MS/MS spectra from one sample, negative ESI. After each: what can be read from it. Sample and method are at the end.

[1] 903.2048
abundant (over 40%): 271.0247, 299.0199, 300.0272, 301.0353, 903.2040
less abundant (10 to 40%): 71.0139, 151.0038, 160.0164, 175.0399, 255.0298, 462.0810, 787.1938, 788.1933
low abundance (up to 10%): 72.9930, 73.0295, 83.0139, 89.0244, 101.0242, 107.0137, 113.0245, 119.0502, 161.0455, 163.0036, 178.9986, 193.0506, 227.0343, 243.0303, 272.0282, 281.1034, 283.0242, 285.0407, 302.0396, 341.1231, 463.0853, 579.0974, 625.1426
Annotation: Ion C37H43O26-, likely [M-H]- of C37H44O26; structure open. Class: Flavonoids. Energy setting: 27.5.
Assigned peaks: 71.0139: C3H3O2-; 73.0295: C3H5O2-; 89.0244: C3H5O3-; 101.0242: C4H5O3-; 113.0245: C5H5O3-; 119.0502: C8H7O-; 161.0455: C6H9O5-; 175.0399: C10H7O3-; 193.0506: C10H9O4-; 243.0303: C13H7O5-; 281.1034: C14H17O6-; 285.0407: C15H9O6-; 300.0272: C15H8O7-•; 301.0353: C15H9O7-; 462.0810: C21H18O12-•; 625.1426: C27H29O17-; 787.1938: C33H39O22-; 903.2040: C37H43O26- precursor

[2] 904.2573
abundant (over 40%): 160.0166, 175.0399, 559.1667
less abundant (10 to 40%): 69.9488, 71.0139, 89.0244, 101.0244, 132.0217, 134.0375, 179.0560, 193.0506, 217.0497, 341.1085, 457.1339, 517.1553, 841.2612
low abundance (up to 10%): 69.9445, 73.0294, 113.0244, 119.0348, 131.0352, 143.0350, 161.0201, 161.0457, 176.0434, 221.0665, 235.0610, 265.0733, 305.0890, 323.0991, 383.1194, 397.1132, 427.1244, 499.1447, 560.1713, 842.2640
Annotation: Fragments with one fitting formula: 161.0457 C6H9O5-, 143.0350 C6H7O4-, 119.0348 C4H7O4-, 113.0244 C5H5O3-, 101.0244 C4H5O3-, 89.0244 C3H5O3-, 73.0294 C3H5O2-, 71.0139 C3H3O2-. Energy setting: 27.5.

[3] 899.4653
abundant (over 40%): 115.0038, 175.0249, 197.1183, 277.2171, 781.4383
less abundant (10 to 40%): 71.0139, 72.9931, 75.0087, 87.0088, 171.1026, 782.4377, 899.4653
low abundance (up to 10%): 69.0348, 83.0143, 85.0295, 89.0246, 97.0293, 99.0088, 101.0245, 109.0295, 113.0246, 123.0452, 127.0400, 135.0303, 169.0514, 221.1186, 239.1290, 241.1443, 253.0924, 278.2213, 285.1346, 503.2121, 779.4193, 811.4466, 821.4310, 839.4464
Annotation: Tentative composition C45H71O18-. Energy setting: 27.5.
Assigned peaks: 69.0348: C4H5O-; 71.0139: C3H3O2-; 72.9931: C2HO3-; 75.0087: C2H3O3-; 83.0143: C4H3O2-; 85.0295: C4H5O2-; 87.0088: C3H3O3-; 89.0246: C3H5O3-; 97.0293: C5H5O2-; 99.0088: C4H3O3-; 101.0245: C4H5O3-; 109.0295: C6H5O2-; 113.0246: C5H5O3-; 115.0038: C4H3O4-; 123.0452: C7H7O2-; 127.0400: C6H7O3-; 135.0303: C4H7O5-; 169.0514: C8H9O4-; 171.1026: C9H15O3-; 175.0249: C6H7O6-; 197.1183: C11H17O3-; 221.1186: C13H17O3-; 239.1290: C13H19O4-; 241.1443: C13H21O4-; 253.0924: C9H17O8-; 277.2171: C18H29O2-; 285.1346: C14H21O6-; 781.4383: C41H65O14-; 839.4464: C43H67O16- (C2H4O2 lost); 899.4653: C45H71O18- precursor

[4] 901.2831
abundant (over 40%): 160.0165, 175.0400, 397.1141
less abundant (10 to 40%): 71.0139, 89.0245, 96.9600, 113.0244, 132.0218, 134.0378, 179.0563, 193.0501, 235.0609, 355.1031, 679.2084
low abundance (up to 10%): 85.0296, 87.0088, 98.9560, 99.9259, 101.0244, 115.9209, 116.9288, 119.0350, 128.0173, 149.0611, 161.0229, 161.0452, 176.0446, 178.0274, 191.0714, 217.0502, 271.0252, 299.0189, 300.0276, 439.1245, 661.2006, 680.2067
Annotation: Ion C36H53O26-, likely [M+CH3COO]- of C34H50O24; structure open. Energy setting: 27.5.
Assigned peaks: 71.0139: C3H3O2-; 85.0296: C4H5O2-; 87.0088: C3H3O3-; 89.0245: C3H5O3-; 101.0244: C4H5O3-; 113.0244: C5H5O3-; 119.0350: C4H7O4-; 134.0378: C8H6O2-•; 161.0452: C6H9O5-; 175.0400: C10H7O3-; 179.0563: C6H11O6-; 191.0714: C11H11O3-; 193.0501: C10H9O4-; 217.0502: C12H9O4-; 235.0609: C12H11O5-; 355.1031: C16H19O9-; 397.1141: C18H21O10-; 661.2006: C28H37O18-; 679.2084: C28H39O19-

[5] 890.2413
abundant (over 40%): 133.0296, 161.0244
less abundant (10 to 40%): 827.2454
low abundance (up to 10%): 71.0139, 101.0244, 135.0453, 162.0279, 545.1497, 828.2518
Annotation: Fragments with one fitting formula: 101.0244 C4H5O3-, 71.0139 C3H3O2-. Energy setting: 27.5.

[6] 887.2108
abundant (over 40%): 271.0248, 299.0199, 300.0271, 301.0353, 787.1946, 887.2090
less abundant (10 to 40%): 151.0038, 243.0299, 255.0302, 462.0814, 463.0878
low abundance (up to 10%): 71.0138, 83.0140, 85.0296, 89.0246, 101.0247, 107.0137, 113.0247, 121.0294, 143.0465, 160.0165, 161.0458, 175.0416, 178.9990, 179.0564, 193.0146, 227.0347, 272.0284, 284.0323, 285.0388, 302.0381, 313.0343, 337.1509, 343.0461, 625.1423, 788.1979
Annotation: Ion C37H43O25-, likely [M-H]- of C37H44O25; structure open. Class: Flavonoids. Energy setting: 27.5.
Assigned peaks: 71.0138: C3H3O2-; 83.0140: C4H3O2-; 101.0247: C4H5O3-; 113.0247: C5H5O3-; 121.0294: C7H5O2-; 227.0347: C13H7O4-; 243.0299: C13H7O5-; 300.0271: C15H8O7-•; 301.0353: C15H9O7-; 462.0814: C21H18O12-•; 463.0878: C21H19O12-; 625.1423: C27H29O17-; 787.1946: C33H39O22-; 887.2090: C37H43O25- precursor

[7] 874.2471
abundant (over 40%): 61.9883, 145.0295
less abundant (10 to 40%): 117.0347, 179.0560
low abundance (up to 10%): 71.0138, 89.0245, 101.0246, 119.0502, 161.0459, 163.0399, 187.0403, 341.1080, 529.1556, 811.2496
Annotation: Fragments with one fitting formula: 101.0246 C4H5O3-, 89.0245 C3H5O3-, 71.0138 C3H3O2-. Energy setting: 27.5.

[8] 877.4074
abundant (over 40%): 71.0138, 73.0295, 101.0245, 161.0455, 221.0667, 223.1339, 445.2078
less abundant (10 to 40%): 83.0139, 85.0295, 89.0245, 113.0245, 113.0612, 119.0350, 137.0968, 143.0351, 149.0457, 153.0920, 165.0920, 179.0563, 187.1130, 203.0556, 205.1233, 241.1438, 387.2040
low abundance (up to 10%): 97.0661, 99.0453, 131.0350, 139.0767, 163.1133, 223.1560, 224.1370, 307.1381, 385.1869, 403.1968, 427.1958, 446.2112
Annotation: Tentative composition C41H65O20-. Energy setting: 27.5.
Assigned peaks: 71.0138: C3H3O2-; 73.0295: C3H5O2-; 83.0139: C4H3O2-; 85.0295: C4H5O2-; 89.0245: C3H5O3-; 97.0661: C6H9O-; 99.0453: C5H7O2-; 101.0245: C4H5O3-; 113.0245: C5H5O3-; 113.0612: C6H9O2-; 119.0350: C4H7O4-; 131.0350: C5H7O4-; 137.0968: C9H13O-; 139.0767: C8H11O2-; 143.0351: C6H7O4-; 149.0457: C5H9O5-; 153.0920: C9H13O2-; 161.0455: C6H9O5-; 163.1133: C11H15O-; 165.0920: C10H13O2-; 179.0563: C6H11O6-; 187.1130: C13H15O-; 203.0556: C8H11O6-; 205.1233: C13H17O2-; 221.0667: C8H13O7-; 223.1339: C13H19O3-; 223.1560: C10H23O5-; 385.1869: C19H29O8-; 387.2040: C19H31O8-; 403.1968: C19H31O9-; 445.2078: C21H33O10-

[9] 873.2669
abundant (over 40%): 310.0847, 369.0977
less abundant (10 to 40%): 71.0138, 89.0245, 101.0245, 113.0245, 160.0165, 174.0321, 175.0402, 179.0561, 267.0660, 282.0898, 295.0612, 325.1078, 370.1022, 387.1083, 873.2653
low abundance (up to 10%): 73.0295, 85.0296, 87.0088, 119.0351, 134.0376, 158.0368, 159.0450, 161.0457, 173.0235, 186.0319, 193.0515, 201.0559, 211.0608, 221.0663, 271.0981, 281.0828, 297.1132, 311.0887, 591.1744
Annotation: Fragments with one fitting formula: 161.0457 C6H9O5-, 119.0351 C4H7O4-, 113.0245 C5H5O3-, 101.0245 C4H5O3-, 89.0245 C3H5O3-, 85.0296 C4H5O2-, 73.0295 C3H5O2-, 71.0138 C3H3O2-. Energy setting: 27.5.

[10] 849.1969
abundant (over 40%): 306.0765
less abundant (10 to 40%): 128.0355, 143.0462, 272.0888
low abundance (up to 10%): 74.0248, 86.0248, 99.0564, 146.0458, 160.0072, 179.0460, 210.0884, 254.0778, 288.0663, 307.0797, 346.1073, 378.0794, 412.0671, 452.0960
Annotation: Fragments with one fitting formula: 143.0462 C5H7N2O3-, 128.0355 C5H6NO3-, 99.0564 C4H7N2O-, 74.0248 C2H4NO2-. Energy setting: 27.5.

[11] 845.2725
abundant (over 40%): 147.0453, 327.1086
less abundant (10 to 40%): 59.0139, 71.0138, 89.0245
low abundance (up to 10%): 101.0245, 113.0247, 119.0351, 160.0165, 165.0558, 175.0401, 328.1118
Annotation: Tentative composition C37H49O22-. Energy setting: 27.5.
Assigned peaks: 59.0139: C2H3O2-; 71.0138: C3H3O2-; 89.0245: C3H5O3-; 101.0245: C4H5O3-; 113.0247: C5H5O3-; 147.0453: C9H7O2-; 165.0558: C9H9O3-; 175.0401: C10H7O3-; 327.1086: C15H19O8-

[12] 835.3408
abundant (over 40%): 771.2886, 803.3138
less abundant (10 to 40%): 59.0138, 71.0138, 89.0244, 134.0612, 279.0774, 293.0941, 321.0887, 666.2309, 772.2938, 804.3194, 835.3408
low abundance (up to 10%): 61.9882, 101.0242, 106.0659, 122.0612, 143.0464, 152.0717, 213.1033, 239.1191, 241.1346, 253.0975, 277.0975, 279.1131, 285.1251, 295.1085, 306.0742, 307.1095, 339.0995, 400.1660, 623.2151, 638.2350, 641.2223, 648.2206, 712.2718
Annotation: Tentative composition C42H51N4O14-. Energy setting: 27.5.
Assigned peaks: 59.0138: C2H3O2-; 71.0138: C3H3O2-; 89.0244: C3H5O3-; 101.0242: C4H5O3-; 106.0659: C7H8N-; 122.0612: C7H8NO-; 134.0612: C8H8NO-; 143.0464: C5H7N2O3-; 152.0717: C8H10NO2-; 213.1033: C13H13N2O-; 239.1191: C15H15N2O-; 241.1346: C15H17N2O-; 279.0774: C16H11N2O3-; 285.1251: C16H17N2O3-; 293.0941: C17H13N2O3-; 295.1085: C17H15N2O3-; 306.0742: C13H12N3O6-; 307.1095: C18H15N2O3-; 321.0887: C18H13N2O4-; 339.0995: C18H15N2O5-; 623.2151: C33H35O12-; 638.2350: C32H36N3O11-; 648.2206: C33H34N3O11-; 666.2309: C33H36N3O12-; 712.2718: C35H42N3O13-; 771.2886: C40H43N4O12- (C2H8O2 lost); 803.3138: C41H47N4O13- (CH4O lost); 835.3408: C42H51N4O14- precursor

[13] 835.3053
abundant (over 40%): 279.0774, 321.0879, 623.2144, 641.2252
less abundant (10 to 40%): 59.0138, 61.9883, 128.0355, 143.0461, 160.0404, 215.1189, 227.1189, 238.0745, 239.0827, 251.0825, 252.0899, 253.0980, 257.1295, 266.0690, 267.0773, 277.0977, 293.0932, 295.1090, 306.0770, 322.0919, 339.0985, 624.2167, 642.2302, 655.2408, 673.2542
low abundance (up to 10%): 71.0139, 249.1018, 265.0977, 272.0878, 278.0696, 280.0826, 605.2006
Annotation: Losses from the precursor: C6H10O5 to 673.2542. Fragments with one fitting formula: 143.0461 C5H7N2O3-, 128.0355 C5H6NO3-, 71.0139 C3H3O2-, 59.0138 C2H3O2-. Energy setting: 27.5.

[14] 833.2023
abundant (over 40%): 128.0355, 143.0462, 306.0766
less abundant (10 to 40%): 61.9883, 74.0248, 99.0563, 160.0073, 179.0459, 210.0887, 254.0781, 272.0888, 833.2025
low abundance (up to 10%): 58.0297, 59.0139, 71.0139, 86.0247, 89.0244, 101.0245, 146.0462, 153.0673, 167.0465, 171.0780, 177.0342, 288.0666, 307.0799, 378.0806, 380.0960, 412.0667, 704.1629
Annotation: Fragments with one fitting formula: 143.0462 C5H7N2O3-, 128.0355 C5H6NO3-, 99.0563 C4H7N2O-, 86.0247 C3H4NO2-, 74.0248 C2H4NO2-, 59.0139 C2H3O2-, 58.0297 C2H4NO-. Energy setting: 27.5.

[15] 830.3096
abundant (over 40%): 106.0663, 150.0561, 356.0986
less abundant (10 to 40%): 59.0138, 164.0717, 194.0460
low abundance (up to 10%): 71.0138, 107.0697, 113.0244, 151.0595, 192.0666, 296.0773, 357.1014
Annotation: Fragments with one fitting formula: 106.0663 C7H8N-, 59.0138 C2H3O2-. Energy setting: 27.5.

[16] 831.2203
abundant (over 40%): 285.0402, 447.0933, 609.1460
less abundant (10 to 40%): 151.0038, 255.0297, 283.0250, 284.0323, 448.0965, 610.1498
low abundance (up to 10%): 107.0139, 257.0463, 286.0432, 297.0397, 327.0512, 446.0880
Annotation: Tentatively Kaempferol 3,7,4'-O-triglucoside, O=c1c(OC2OC(CO)C(O)C(O)C2O)c(-c2ccc(OC3OC(CO)C(O)C(O)C3O)cc2)oc2cc(OC3OC(CO)C(O)C(O)C3O)cc(O)c12 or a related isomer (C33H40O21, [M+CH3COO]-). Class: Flavonoids. Energy setting: 27.5.
Assigned peaks: 257.0463: C14H9O5-; 284.0323: C15H8O6-•; 285.0402: C15H9O6-; 327.0512: C17H11O7-; 447.0933: C21H19O11-; 609.1460: C27H29O16-
Possible structures for C33H40O21 [M+CH3COO]- (probability): 0.12 Kaempferol 3,7,4'-O-triglucoside, O=c1c(OC2OC(CO)C(O)C(O)C2O)c(-c2ccc(OC3OC(CO)C(O)C(O)C3O)cc2)oc2cc(OC3OC(CO)C(O)C(O)C3O)cc(O)c12; 0.88 other

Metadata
Study organism: Allium macrostemon
Mass spectrometer: Q Exactive
Study: Reference metabolome of Allium macrostemon, several tissues, redundant spectra removed
